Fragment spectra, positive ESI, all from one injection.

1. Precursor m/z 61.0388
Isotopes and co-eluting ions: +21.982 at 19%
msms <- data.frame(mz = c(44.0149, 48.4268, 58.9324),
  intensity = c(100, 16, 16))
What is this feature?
Tentative composition CH5N2O+. This scan alone may not settle the call. Elutes at 1375 s. Energy setting: 20.

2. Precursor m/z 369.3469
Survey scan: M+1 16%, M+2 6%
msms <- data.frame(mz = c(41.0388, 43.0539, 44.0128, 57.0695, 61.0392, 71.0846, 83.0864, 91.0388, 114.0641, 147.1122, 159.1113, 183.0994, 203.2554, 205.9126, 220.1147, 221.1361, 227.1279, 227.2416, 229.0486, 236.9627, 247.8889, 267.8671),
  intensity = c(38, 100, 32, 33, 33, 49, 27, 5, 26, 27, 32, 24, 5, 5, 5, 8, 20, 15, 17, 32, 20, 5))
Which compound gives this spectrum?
Low-mass fragments fit 83.0864 C6H11+, 71.0846 C5H11+, 57.0695 C4H9+, 43.0539 C3H7+, 41.0388 C3H5+. Formula candidates: C22H45N2O2+, score 0.40; C27H45+, score 0.13. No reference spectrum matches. Elutes at 1376 s. Energy setting: 20.

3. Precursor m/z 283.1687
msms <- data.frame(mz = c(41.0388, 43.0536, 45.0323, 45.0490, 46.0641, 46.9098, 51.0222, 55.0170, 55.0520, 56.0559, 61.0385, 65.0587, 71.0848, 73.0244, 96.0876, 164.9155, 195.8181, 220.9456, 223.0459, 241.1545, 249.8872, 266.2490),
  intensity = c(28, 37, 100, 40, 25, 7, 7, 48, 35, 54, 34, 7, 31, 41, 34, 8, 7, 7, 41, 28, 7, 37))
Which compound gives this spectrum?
Low-mass fragments fit 71.0848 C5H11+, 55.0520 C4H7+, 55.0170 C3H3O+, 46.0641 C2H8N+, 45.0323 C2H5O+, 43.0536 C3H7+, 41.0388 C3H5+. Formula: undetermined. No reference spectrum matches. The spectrum may be mixed. Elutes at 1377 s. Energy setting: 20.

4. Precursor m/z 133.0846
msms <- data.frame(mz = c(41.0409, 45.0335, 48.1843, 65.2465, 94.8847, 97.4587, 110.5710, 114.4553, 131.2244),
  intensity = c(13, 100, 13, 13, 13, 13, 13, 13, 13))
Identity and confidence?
The ion is C6H13O3+. Much of the strong signal is not assigned to this ion. Elutes at 1377 s. Energy setting: 20.

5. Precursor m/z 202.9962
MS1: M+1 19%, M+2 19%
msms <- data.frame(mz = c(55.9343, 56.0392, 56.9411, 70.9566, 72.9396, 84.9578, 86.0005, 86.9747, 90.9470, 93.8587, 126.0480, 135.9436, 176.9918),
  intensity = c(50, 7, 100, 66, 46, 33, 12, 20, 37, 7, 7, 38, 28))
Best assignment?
Reads as inorganic or metal-containing ion. Estimated probability 0.65. Elutes at 1377 s. Energy setting: 20.

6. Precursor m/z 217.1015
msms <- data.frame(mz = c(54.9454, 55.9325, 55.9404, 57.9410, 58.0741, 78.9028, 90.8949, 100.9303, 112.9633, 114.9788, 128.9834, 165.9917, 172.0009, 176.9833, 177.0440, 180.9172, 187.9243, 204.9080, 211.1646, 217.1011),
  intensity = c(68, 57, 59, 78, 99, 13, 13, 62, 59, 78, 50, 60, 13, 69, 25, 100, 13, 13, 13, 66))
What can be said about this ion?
Reads as inorganic or metal-containing ion. This scan alone may not settle the call. Estimated probability 0.78. Elutes at 1378 s. Energy setting: 20.

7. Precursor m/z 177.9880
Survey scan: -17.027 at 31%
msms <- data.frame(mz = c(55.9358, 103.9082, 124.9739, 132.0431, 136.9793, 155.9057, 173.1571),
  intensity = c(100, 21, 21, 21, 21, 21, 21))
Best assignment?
Reads as inorganic or metal-containing ion. Estimated probability 0.65. Elutes at 1379 s. Energy setting: 20.

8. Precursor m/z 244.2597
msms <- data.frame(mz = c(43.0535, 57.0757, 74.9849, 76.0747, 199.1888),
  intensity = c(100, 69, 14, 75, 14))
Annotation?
Tentative composition C15H34NO+. Estimated probability 0.51. Elutes at 1379 s. Energy setting: 20.
Possible structures for C15H33NO [M+H]+ (probability): laurixamine, CCCCCCCCCCCCOCCCN 0.30 | other 0.70
Peak assignments: 76.0747 C3H10NO+ | 43.0535 C3H7+

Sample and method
Organism or sample type: Homo sapiens
MS platform: Bruker TIMS tof MS
Preparation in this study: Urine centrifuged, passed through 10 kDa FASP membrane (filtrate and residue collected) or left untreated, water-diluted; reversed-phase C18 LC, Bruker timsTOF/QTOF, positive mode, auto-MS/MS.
Sample: extract: untreated raw urine; material: urine; chromatography: Reversed phase; Bruker Intensity Solo 1.8 C18-2 (2.1 × 100 mm 1.8 μm 90 Å); sample source: Urine; factor: Metabolite peak Area
Data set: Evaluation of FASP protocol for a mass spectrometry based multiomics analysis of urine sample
